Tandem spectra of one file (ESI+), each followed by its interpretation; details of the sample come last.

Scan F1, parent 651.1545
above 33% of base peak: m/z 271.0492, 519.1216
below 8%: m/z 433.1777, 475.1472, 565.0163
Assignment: Tentative formulas, best first: C33H33O10P2+ (score 0.34, explains 87%). tR 65.5 min. CE 35.

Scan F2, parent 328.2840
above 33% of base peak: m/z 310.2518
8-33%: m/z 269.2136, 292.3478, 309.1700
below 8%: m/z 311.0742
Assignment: Tentative composition C19H38NO3+. tR 68.3 min. CE 35.

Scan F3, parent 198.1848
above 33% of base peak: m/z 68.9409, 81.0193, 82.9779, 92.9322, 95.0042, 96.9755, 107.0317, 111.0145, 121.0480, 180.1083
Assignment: Tentative composition C12H24NO+. Much of the strong signal is not assigned to this ion. tR 66.1 min. CE 35.

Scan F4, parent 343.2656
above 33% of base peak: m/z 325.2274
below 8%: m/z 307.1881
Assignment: Tentative composition C20H39O2S+. A better scan would help confirm this. Much of the strong signal is not assigned to this ion. tR 69.4 min. CE 35.

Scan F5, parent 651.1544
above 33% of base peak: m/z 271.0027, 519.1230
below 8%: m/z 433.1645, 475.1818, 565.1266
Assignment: Tentative formulas, best first: C23H32N4O16P+ (score 0.32, explains 100%). tR 67.9 min. CE 35.

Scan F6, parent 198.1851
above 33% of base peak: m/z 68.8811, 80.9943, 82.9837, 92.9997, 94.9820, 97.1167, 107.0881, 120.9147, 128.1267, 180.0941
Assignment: Tentative composition C12H24NO+. Much of the strong signal is not assigned to this ion. tR 66.5 min. CE 35.

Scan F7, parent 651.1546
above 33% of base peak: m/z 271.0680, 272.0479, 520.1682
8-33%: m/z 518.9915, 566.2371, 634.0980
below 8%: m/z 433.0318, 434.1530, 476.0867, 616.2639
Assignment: Tentative formulas, best first: C23H32N4O16P+ (score 0.08, explains 69%). tR 65.8 min. CE 35.

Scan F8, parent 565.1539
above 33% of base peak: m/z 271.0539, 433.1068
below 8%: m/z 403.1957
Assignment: Tentatively Apiin, O=c1cc(-c2ccc(O)cc2)oc2cc(OC3OC(CO)C(O)C(O)C3OC3OCC(O)(CO)C3O)cc(O)c12 or a related isomer (C26H28O14, [M+H]+). tR 67.3 min. CE 35.
Chance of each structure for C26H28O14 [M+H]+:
  Apiin, O=c1cc(-c2ccc(O)cc2)oc2cc(OC3OC(CO)C(O)C(O)C3OC3OCC(O)(CO)C3O)cc(O)c12, p=0.47
  none of these, p=0.53

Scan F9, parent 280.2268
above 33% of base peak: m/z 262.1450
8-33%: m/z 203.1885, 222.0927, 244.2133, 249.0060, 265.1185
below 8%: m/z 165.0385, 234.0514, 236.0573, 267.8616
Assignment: Tentative composition C17H30NO2+. Much of the strong signal is not assigned to this ion. tR 69.2 min. CE 35.

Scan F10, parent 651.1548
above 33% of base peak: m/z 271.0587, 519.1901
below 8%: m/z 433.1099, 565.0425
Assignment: Tentative formulas, best first: C22H36O20P+ (score 0.11, explains 92%). tR 67.1 min. CE 35.

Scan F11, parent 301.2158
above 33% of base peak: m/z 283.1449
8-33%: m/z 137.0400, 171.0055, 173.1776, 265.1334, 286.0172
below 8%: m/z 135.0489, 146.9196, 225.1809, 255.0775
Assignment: Tentative composition C20H29O2+. A better scan would help confirm this. Much of the strong signal is not assigned to this ion. tR 66.6 min. CE 35.

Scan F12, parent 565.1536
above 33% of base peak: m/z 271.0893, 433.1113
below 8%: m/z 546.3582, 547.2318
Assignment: Tentative composition C26H29O14+. A better scan would help confirm this. Much of the strong signal is not assigned to this ion. tR 69.1 min. CE 35.

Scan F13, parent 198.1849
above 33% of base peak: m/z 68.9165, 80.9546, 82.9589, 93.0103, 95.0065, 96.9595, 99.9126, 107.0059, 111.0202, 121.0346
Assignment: Tentative composition C12H24NO+. Much of the strong signal is not assigned to this ion. tR 66.9 min. CE 35.

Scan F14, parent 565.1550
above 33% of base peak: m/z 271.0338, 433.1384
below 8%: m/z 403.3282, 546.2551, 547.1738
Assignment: Tentative composition C26H29O14+. A better scan would help confirm this. Much of the strong signal is not assigned to this ion. tR 66.2 min. CE 35.

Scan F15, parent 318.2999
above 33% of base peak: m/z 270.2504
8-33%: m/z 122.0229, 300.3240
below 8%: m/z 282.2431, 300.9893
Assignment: Tentative composition C18H40NO3+. Much of the strong signal is not assigned to this ion. tR 67.6 min. CE 35.

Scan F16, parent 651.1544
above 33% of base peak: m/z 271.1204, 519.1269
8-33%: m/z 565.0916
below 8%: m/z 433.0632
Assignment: Tentative formulas, best first: C23H32N4O16P+ (score 0.18, explains 92%). tR 68.4 min. CE 35.

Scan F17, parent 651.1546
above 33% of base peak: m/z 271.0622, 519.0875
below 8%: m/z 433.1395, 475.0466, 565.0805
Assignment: Tentative formulas, best first: C23H32N4O16P+ (score 0.10, explains 92%). tR 65.9 min. CE 35.

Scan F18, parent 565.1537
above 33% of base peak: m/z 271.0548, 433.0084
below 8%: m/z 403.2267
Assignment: Tentative composition C26H29O14+. tR 66.1 min. CE 35.
Chance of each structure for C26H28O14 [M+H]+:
  Apiin, O=c1cc(-c2ccc(O)cc2)oc2cc(OC3OC(CO)C(O)C(O)C3OC3OCC(O)(CO)C3O)cc(O)c12, p=0.45
  none of these, p=0.55

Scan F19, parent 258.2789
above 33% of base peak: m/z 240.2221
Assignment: Tentative composition C16H36NO+. Much of the strong signal is not assigned to this ion. tR 67.2 min. CE 35.

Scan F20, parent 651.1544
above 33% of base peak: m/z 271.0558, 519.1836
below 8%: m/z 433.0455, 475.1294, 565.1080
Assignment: Tentative formulas, best first: C23H32N4O16P+ (score 0.12, explains 100%). tR 65.9 min. CE 35.

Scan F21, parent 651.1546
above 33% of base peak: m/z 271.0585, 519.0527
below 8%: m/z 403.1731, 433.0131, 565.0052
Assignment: Tentative formulas, best first: C23H32N4O16P+ (score 0.11, explains 90%). tR 66.7 min. CE 35.

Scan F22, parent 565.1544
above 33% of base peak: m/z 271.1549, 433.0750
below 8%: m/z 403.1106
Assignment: Tentative composition C26H29O14+. A better scan would help confirm this. tR 67.1 min. CE 35.
Chance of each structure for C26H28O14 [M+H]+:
  Apiin, O=c1cc(-c2ccc(O)cc2)oc2cc(OC3OC(CO)C(O)C(O)C3OC3OCC(O)(CO)C3O)cc(O)c12, p=0.34
  none of these, p=0.66
Assigned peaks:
  271.1549 = C14H23O5+
  433.0750 = C20H17O11+ loss of C6H12O3

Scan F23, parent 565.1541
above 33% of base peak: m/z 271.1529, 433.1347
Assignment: Tentative composition C26H29O14+. A better scan would help confirm this. tR 65.7 min. CE 35.
Chance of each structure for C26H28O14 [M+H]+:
  Apiin, O=c1cc(-c2ccc(O)cc2)oc2cc(OC3OC(CO)C(O)C(O)C3OC3OCC(O)(CO)C3O)cc(O)c12, p=0.30
  none of these, p=0.70
Assigned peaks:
  271.1529 = C14H23O5+
  433.1347 = C18H25O12+ loss of C8H4O2

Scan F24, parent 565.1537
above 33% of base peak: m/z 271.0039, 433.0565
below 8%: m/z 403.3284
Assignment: Tentative composition C26H29O14+. A better scan would help confirm this. tR 65.8 min. CE 35.

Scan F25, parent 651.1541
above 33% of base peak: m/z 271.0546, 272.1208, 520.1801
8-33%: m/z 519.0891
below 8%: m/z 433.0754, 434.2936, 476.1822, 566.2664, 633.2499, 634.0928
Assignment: Tentative formulas, best first: C27H32NaO17+ (score 0.42, explains 69%). tR 65.0 min. CE 35.

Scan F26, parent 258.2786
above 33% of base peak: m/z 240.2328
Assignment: Tentative composition C16H36NO+. Much of the strong signal is not assigned to this ion. tR 67.2 min. CE 35.

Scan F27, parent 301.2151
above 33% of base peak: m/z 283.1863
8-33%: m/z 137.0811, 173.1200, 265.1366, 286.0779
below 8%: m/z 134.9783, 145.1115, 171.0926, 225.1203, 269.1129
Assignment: Tentative composition C20H29O2+. A better scan would help confirm this. Much of the strong signal is not assigned to this ion. tR 66.6 min. CE 35.

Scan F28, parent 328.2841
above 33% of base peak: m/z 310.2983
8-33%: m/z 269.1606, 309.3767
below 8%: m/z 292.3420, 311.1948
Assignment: Tentative composition C19H38NO3+. A better scan would help confirm this. Much of the strong signal is not assigned to this ion. tR 68.3 min. CE 35.

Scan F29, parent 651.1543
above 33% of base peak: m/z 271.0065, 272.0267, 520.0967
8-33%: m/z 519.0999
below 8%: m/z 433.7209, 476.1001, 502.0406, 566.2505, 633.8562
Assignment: Tentative formulas, best first: C23H32N4O16P+ (score 0.08, explains 74%). tR 67.6 min. CE 35.

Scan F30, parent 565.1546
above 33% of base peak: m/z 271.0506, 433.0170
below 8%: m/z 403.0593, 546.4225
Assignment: Tentative composition C26H29O14+. A better scan would help confirm this. Much of the strong signal is not assigned to this ion. tR 69.1 min. CE 35.

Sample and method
Listed for the study as a whole: Petroselinum crispum, blank sample
Acquired on: LTQ-FT (Thermo Fisher Scientific)
This injection: organism: Petroselinum crispum; treatment: greenhouse grown; tissue: shoot
Data set: LC-MS analysis of parsley
